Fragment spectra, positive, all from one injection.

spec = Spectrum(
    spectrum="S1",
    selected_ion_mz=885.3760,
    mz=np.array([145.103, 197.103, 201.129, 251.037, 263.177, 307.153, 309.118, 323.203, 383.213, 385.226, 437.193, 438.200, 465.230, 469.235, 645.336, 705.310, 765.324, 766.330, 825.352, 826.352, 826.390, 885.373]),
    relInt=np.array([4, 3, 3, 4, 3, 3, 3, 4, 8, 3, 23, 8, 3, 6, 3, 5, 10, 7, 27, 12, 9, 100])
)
Precursor loses C2H4O2 to 825.352, C6H12O6 to 705.310. No formula scored well. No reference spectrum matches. Retention time: 10.5 min.

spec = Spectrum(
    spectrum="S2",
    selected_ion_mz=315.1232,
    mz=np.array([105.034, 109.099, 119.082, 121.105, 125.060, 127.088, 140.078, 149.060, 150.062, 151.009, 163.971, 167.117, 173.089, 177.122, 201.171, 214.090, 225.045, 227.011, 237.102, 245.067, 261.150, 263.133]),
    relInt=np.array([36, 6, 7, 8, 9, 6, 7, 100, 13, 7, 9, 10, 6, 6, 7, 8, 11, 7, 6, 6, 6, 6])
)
[M+H]+ of C18H18O5; best candidate, uncertain: Diethylene glycol dibenzoate, O=C(OCCOCCOC(=O)c1ccccc1)c1ccccc1. Retention time: 10.4 min.
Structure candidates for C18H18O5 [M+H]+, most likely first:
- 0.60 Diethylene glycol dibenzoate, O=C(OCCOCCOC(=O)c1ccccc1)c1ccccc1
- 0.40 none of these

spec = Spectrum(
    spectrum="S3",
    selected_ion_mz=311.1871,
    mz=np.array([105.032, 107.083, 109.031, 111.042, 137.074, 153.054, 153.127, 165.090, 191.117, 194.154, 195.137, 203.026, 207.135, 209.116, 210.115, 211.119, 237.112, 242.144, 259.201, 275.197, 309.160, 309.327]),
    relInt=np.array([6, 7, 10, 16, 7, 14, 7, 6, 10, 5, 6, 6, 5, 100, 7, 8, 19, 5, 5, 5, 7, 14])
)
No formula scored well. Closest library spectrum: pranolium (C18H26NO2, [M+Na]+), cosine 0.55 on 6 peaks; too weak to name it. Retention time: 10.5 min.

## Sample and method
Organism listed for the study: Colostethus panamansis
Mass spectrometer: maXis
Medium: R2A broth
Extract: ethyl acetate
Setting: dorsal skin
Project: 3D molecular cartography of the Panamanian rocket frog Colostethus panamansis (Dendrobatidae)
